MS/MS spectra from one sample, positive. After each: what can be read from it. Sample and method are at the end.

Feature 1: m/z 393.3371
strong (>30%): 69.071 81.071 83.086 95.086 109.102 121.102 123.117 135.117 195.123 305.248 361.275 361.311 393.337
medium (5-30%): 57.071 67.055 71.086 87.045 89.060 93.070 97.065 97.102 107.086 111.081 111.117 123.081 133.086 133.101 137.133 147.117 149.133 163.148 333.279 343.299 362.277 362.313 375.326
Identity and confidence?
Best ion formula, uncertain: C25H45O3+. Eluted at 716 s.
Peak formulas, by exact mass: 393.337 C25H45O3+ (precursor) | 375.326 C25H43O2+ (loss of H2O) | 361.311 C24H41O2+ (loss of CH4O) | 343.299 C24H39O+ (loss of CH6O2) | 333.279 C22H37O2+ (loss of C3H8O) | 305.248 C20H33O2+ (loss of C5H12O) | 163.148 C12H19+ | 149.133 C11H17+ | 147.117 C11H15+ | 137.133 C10H17+ | 135.117 C10H15+ | 133.101 C10H13+ | 123.117 C9H15+ | 123.081 C8H11O+ | 121.102 C9H13+ | 111.117 C8H15+ | 111.081 C7H11O+ | 109.102 C8H13+ | 107.086 C8H11+ | 97.102 C7H13+ | 97.065 C6H9O+ | 95.086 C7H11+ | 93.070 C7H9+ | 87.045 C4H7O2+ | 83.086 C6H11+ | 81.071 C6H9+ | 71.086 C5H11+ | 69.071 C5H9+ | 67.055 C5H7+ | 57.071 C4H9+

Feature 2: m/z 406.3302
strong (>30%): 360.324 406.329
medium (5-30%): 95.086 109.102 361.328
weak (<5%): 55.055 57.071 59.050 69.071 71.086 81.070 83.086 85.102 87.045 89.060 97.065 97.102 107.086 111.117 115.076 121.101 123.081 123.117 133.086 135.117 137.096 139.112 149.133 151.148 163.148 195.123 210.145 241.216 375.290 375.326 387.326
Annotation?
Likely formula C23H45NO3 ([M+Na]+, ion C23H45NNaO3+). This ion alone may not settle the call. Eluted at 728 s.
Peak formulas, by exact mass: 406.329 C23H45NNaO3+ (precursor) | 375.290 C22H40NaO3+ (loss of CH5N) | 360.324 C22H43NNaO+ (loss of CH2O2) | 137.096 C9H13O+ | 135.117 C10H15+ | 123.117 C9H15+ | 121.101 C9H13+ | 109.102 C8H13+ | 95.086 C7H11+ | 87.045 C4H7O2+ | 83.086 C6H11+ | 81.070 C6H9+ | 71.086 C5H11+ | 69.071 C5H9+

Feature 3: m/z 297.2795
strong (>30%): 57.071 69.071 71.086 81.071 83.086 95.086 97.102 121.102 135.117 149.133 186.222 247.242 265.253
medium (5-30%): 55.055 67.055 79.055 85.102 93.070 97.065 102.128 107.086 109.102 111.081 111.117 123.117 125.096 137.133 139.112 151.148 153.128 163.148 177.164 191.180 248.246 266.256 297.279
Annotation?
Ion formula C19H37O2+; adduct and structure open. Eluted at 730 s.
Peak formulas, by exact mass: 297.279 C19H37O2+ (precursor) | 265.253 C18H33O+ (loss of CH4O) | 247.242 C18H31+ (loss of CH6O2) | 163.148 C12H19+ | 153.128 C10H17O+ | 151.148 C11H19+ | 149.133 C11H17+ | 139.112 C9H15O+ | 137.133 C10H17+ | 135.117 C10H15+ | 125.096 C8H13O+ | 123.117 C9H15+ | 121.102 C9H13+ | 111.117 C8H15+ | 111.081 C7H11O+ | 109.102 C8H13+ | 107.086 C8H11+ | 97.102 C7H13+ | 97.065 C6H9O+ | 95.086 C7H11+ | 93.070 C7H9+ | 85.102 C6H13+ | 83.086 C6H11+ | 81.071 C6H9+ | 79.055 C6H7+ | 71.086 C5H11+ | 69.071 C5H9+ | 67.055 C5H7+ | 57.071 C4H9+ | 55.055 C4H7+

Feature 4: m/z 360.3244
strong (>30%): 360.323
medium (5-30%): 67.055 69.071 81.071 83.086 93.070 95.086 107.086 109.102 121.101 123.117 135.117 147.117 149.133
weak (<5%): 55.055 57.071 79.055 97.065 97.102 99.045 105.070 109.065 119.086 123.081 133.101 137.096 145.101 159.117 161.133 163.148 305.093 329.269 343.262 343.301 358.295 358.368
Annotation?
Tentatively the lipid FA 22:1 amide (C22H43NO, [M+Na]+). This ion alone may not settle the call. Eluted at 721 s.
Peak formulas, by exact mass: 360.323 C22H43NNaO+ (precursor) | 163.148 C12H19+ | 161.133 C12H17+ | 149.133 C11H17+ | 147.117 C11H15+ | 137.096 C9H13O+ | 135.117 C10H15+ | 133.101 C10H13+ | 123.117 C9H15+ | 123.081 C8H11O+ | 121.101 C9H13+ | 119.086 C9H11+ | 109.102 C8H13+ | 109.065 C7H9O+ | 107.086 C8H11+ | 105.070 C8H9+ | 97.102 C7H13+ | 97.065 C6H9O+ | 95.086 C7H11+ | 93.070 C7H9+ | 83.086 C6H11+ | 81.071 C6H9+ | 79.055 C6H7+ | 69.071 C5H9+ | 67.055 C5H7+ | 57.071 C4H9+ | 55.055 C4H7+

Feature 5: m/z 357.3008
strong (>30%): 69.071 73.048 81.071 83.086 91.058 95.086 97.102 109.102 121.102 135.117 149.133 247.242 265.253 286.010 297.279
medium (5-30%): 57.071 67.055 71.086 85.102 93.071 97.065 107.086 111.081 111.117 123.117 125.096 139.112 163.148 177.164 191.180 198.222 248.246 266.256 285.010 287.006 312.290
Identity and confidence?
Likely formula C21H40O4 ([M+H]+, ion C21H41O4+). Eluted at 731 s.
Peak formulas, by exact mass: 297.279 C19H37O2+ (loss of C2H4O2) | 265.253 C18H33O+ (loss of C3H8O3) | 247.242 C18H31+ | 191.180 C14H23+ | 177.164 C13H21+ | 163.148 C12H19+ | 149.133 C11H17+ | 139.112 C9H15O+ | 135.117 C10H15+ | 125.096 C8H13O+ | 123.117 C9H15+ | 121.102 C9H13+ | 111.117 C8H15+ | 111.081 C7H11O+ | 109.102 C8H13+ | 107.086 C8H11+ | 97.102 C7H13+ | 97.065 C6H9O+ | 95.086 C7H11+ | 93.071 C7H9+ | 85.102 C6H13+ | 83.086 C6H11+ | 81.071 C6H9+ | 71.086 C5H11+ | 69.071 C5H9+ | 67.055 C5H7+ | 57.071 C4H9+

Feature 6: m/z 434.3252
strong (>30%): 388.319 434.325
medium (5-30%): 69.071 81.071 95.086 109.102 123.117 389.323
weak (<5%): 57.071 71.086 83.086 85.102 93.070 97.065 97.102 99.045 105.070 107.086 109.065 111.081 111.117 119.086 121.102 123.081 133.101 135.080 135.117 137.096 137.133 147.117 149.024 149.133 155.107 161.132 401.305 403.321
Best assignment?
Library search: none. Formula candidates: C21H44N3O6+ 0.09. Precursor loses CH2O2 to 388.319. Small ions: 161.132 C12H17+, 149.133 C11H17+, 147.117 C11H15+, 137.133 C10H17+, 135.117 C10H15+, 133.101 C10H13+, 123.117 C9H15+, 121.102 C9H13+, 119.086 C9H11+, 111.117 C8H15+, 111.081 C7H11O+, 109.102 C8H13+, 107.086 C8H11+, 105.070 C8H9+, 99.045 C5H7O2+, 97.102 C7H13+, 97.065 C6H9O+, 95.086 C7H11+, 93.070 C7H9+, 85.102 C6H13+, 83.086 C6H11+, 81.071 C6H9+, 71.086 C5H11+, 69.071 C5H9+, 57.071 C4H9+. Eluted at 728 s.

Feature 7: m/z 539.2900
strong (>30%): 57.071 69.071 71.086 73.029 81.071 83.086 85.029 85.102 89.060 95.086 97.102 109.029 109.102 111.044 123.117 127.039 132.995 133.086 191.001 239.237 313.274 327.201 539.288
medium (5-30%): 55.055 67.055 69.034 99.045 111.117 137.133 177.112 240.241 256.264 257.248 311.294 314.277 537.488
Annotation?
Best ion formula, uncertain: C25H47O10S+. Eluted at 722 s.
Peak formulas, by exact mass: 539.288 C25H47O10S+ (precursor) | 313.274 C19H37O3+ | 311.294 C20H39O2+ | 257.248 C16H33O2+ | 239.237 C16H31O+ | 191.001 C6H7O5S+ | 177.112 C8H17O4+ | 137.133 C10H17+ | 133.086 C6H13O3+ | 132.995 C4H5O3S+ | 127.039 C6H7O3+ | 123.117 C9H15+ | 111.117 C8H15+ | 111.044 C6H7O2+ | 109.102 C8H13+ | 109.029 C6H5O2+ | 99.045 C5H7O2+ | 97.102 C7H13+ | 95.086 C7H11+ | 89.060 C4H9O2+ | 85.102 C6H13+ | 85.029 C4H5O2+ | 83.086 C6H11+ | 81.071 C6H9+ | 73.029 C3H5O2+ | 71.086 C5H11+ | 69.071 C5H9+ | 69.034 C4H5O+ | 67.055 C5H7+ | 57.071 C4H9+ | 55.055 C4H7+

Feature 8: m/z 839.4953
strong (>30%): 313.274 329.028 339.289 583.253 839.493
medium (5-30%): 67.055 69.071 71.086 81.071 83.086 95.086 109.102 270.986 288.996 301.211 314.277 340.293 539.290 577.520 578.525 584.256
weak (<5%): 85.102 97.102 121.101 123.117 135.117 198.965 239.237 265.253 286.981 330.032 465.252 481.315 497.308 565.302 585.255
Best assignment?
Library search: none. No confident formula. Small ions: 109.102 C8H13+, 95.086 C7H11+, 83.086 C6H11+, 81.071 C6H9+, 71.086 C5H11+, 69.071 C5H9+, 67.055 C5H7+. Eluted at 717 s.

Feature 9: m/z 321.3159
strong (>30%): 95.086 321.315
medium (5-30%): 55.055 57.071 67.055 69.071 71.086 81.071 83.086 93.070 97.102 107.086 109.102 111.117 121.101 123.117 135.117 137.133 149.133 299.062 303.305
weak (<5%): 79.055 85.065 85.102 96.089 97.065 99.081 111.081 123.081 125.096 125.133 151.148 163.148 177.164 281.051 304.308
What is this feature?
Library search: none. No confident formula. Precursor loses H2O to 303.305. Small ions: 163.148 C12H19+, 151.148 C11H19+, 149.133 C11H17+, 137.133 C10H17+, 135.117 C10H15+, 125.133 C9H17+, 123.117 C9H15+, 121.101 C9H13+, 111.117 C8H15+, 111.081 C7H11O+, 109.102 C8H13+, 107.086 C8H11+, 99.081 C6H11O+, 97.102 C7H13+, 97.065 C6H9O+, 95.086 C7H11+, 93.070 C7H9+, 85.102 C6H13+, 85.065 C5H9O+, 83.086 C6H11+, 81.071 C6H9+, 79.055 C6H7+, 71.086 C5H11+, 69.071 C5H9+, 67.055 C5H7+, 57.071 C4H9+, 55.055 C4H7+. Eluted at 719 s.

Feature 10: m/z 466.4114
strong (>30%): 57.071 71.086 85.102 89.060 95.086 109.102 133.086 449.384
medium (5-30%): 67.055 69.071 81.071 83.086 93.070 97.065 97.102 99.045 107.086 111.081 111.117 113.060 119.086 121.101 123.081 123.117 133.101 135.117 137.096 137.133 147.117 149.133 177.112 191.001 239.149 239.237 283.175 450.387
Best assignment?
Best ion formula, uncertain: C25H56NO6+. The call may need more than this one scan. Eluted at 726 s.
Peak formulas, by exact mass: 449.384 C25H53O6+ (loss of NH3) | 239.237 C16H31O+ | 239.149 C10H23O6+ | 149.133 C11H17+ | 147.117 C11H15+ | 137.133 C10H17+ | 137.096 C9H13O+ | 135.117 C10H15+ | 133.101 C10H13+ | 123.117 C9H15+ | 123.081 C8H11O+ | 121.101 C9H13+ | 119.086 C9H11+ | 113.060 C6H9O2+ | 111.117 C8H15+ | 111.081 C7H11O+ | 109.102 C8H13+ | 107.086 C8H11+ | 99.045 C5H7O2+ | 97.102 C7H13+ | 97.065 C6H9O+ | 95.086 C7H11+ | 93.070 C7H9+ | 85.102 C6H13+ | 83.086 C6H11+ | 81.071 C6H9+ | 71.086 C5H11+ | 69.071 C5H9+ | 67.055 C5H7+ | 57.071 C4H9+

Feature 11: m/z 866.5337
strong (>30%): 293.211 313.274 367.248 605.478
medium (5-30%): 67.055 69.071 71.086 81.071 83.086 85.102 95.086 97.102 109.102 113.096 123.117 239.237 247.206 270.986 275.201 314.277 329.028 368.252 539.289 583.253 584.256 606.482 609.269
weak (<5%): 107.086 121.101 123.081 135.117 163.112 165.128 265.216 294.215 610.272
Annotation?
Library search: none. No confident formula. Small ions: 123.117 C9H15+, 109.102 C8H13+, 97.102 C7H13+, 95.086 C7H11+, 85.102 C6H13+, 83.086 C6H11+, 81.071 C6H9+, 71.086 C5H11+, 69.071 C5H9+, 67.055 C5H7+. Eluted at 729 s.

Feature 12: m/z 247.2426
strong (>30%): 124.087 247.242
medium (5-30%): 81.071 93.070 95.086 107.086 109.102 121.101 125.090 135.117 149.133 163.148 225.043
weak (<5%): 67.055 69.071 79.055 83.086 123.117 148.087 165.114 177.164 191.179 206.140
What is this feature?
Ion formula C18H31+; adduct and structure open. Much of the strong signal is not assigned to this ion. Eluted at 731 s.

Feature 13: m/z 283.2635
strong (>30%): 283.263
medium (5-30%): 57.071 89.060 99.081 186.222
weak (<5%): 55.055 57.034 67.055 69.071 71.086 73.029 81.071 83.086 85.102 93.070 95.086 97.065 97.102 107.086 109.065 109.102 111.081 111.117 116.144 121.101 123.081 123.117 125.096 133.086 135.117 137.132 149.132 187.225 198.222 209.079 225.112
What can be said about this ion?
Likely formula C18H34O2 ([M+H]+, ion C18H35O2+). Eluted at 718 s.
Peak formulas, by exact mass: 283.263 C18H35O2+ (precursor) | 149.132 C11H17+ | 137.132 C10H17+ | 135.117 C10H15+ | 125.096 C8H13O+ | 123.117 C9H15+ | 123.081 C8H11O+ | 121.101 C9H13+ | 111.117 C8H15+ | 111.081 C7H11O+ | 109.102 C8H13+ | 109.065 C7H9O+ | 107.086 C8H11+ | 99.081 C6H11O+ | 97.102 C7H13+ | 97.065 C6H9O+ | 95.086 C7H11+ | 93.070 C7H9+ | 85.102 C6H13+ | 83.086 C6H11+ | 81.071 C6H9+ | 73.029 C3H5O2+ | 71.086 C5H11+ | 69.071 C5H9+ | 67.055 C5H7+ | 57.071 C4H9+ | 57.034 C3H5O+ | 55.055 C4H7+

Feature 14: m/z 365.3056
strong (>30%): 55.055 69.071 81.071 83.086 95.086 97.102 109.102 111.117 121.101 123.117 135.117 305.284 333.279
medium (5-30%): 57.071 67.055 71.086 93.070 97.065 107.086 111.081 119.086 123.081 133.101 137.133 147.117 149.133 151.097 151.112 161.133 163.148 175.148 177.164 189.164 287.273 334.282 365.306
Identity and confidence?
Tentatively the lipid FA 22:2;O2 methyl ester (C23H42O4, [M+H-H2O]+). Eluted at 720 s.
Peak formulas, by exact mass: 365.306 C23H41O3+ (precursor) | 333.279 C22H37O2+ (loss of CH4O) | 305.284 C21H37O+ (loss of C2H4O2) | 287.273 C21H35+ (loss of C2H6O3) | 189.164 C14H21+ | 177.164 C13H21+ | 175.148 C13H19+ | 163.148 C12H19+ | 161.133 C12H17+ | 151.112 C10H15O+ | 149.133 C11H17+ | 147.117 C11H15+ | 137.133 C10H17+ | 135.117 C10H15+ | 133.101 C10H13+ | 123.117 C9H15+ | 123.081 C8H11O+ | 121.101 C9H13+ | 119.086 C9H11+ | 111.117 C8H15+ | 111.081 C7H11O+ | 109.102 C8H13+ | 107.086 C8H11+ | 97.102 C7H13+ | 97.065 C6H9O+ | 95.086 C7H11+ | 93.070 C7H9+ | 83.086 C6H11+ | 81.071 C6H9+ | 71.086 C5H11+ | 69.071 C5H9+ | 67.055 C5H7+ | 57.071 C4H9+ | 55.055 C4H7+

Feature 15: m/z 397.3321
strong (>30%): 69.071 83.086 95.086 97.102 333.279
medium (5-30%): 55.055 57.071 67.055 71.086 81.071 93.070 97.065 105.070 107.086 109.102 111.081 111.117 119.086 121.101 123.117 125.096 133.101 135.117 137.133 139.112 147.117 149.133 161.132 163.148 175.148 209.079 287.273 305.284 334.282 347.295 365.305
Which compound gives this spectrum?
Likely formula C24H44O4 ([M+H]+, ion C24H45O4+). Eluted at 720 s.
Ranked candidates for C24H44O4 [M+H]+: dimethyl (E)-docos-11-enedioate, COC(=O)CCCCCCCCCC=CCCCCCCCCCC(=O)OC: 30% | something else: 70%
Peak formulas, by exact mass: 365.305 C23H41O3+ (loss of CH4O) | 347.295 C23H39O2+ (loss of CH6O2) | 333.279 C22H37O2+ (loss of C2H8O2) | 305.284 C21H37O+ (loss of C3H8O3) | 287.273 C21H35+ | 175.148 C13H19+ | 163.148 C12H19+ | 161.132 C12H17+ | 149.133 C11H17+ | 147.117 C11H15+ | 139.112 C9H15O+ | 137.133 C10H17+ | 135.117 C10H15+ | 133.101 C10H13+ | 125.096 C8H13O+ | 123.117 C9H15+ | 121.101 C9H13+ | 119.086 C9H11+ | 111.117 C8H15+ | 111.081 C7H11O+ | 109.102 C8H13+ | 107.086 C8H11+ | 105.070 C8H9+ | 97.102 C7H13+ | 97.065 C6H9O+ | 95.086 C7H11+ | 93.070 C7H9+ | 83.086 C6H11+ | 81.071 C6H9+ | 71.086 C5H11+ | 69.071 C5H9+ | 67.055 C5H7+ | 57.071 C4H9+ | 55.055 C4H7+

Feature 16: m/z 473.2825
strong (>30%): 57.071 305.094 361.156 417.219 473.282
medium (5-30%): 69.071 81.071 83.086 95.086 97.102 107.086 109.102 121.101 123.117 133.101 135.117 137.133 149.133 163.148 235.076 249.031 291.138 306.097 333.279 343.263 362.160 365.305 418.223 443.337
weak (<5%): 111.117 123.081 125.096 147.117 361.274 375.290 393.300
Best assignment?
Likely formula C28H41O4P ([M+H]+, ion C28H42O4P+). Eluted at 724 s.
Ranked candidates for C28H41O4P [M+H]+: CC(C)(C)c1cc2c(c(C(C)(C)C)c1)OP(=O)(O)Oc1c-2cc(C(C)(C)C)cc1C(C)(C)C: 11% | something else: 89%
Peak formulas, by exact mass: 473.282 C28H42O4P+ (precursor) | 417.219 C24H34O4P+ (loss of C4H8) | 361.156 C20H26O4P+ | 305.094 C16H18O4P+ | 249.031 C12H10O4P+ | 163.148 C12H19+ | 149.133 C11H17+ | 147.117 C11H15+ | 137.133 C10H17+ | 135.117 C10H15+ | 133.101 C10H13+ | 125.096 C8H13O+ | 123.117 C9H15+ | 123.081 C8H11O+ | 121.101 C9H13+ | 111.117 C8H15+ | 109.102 C8H13+ | 107.086 C8H11+ | 97.102 C7H13+ | 95.086 C7H11+ | 83.086 C6H11+ | 81.071 C6H9+ | 69.071 C5H9+ | 57.071 C4H9+

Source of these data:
Listed for the study as a whole: Synechococcus, environmental samples
Acquired on: Q Exactive HF-X
Preparation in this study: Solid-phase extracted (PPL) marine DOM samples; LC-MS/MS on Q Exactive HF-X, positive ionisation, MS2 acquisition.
Method: positive mode, MS2, Q Exactive HF-X
Title: DOM Interlab-LCMS 2021 - lab 18
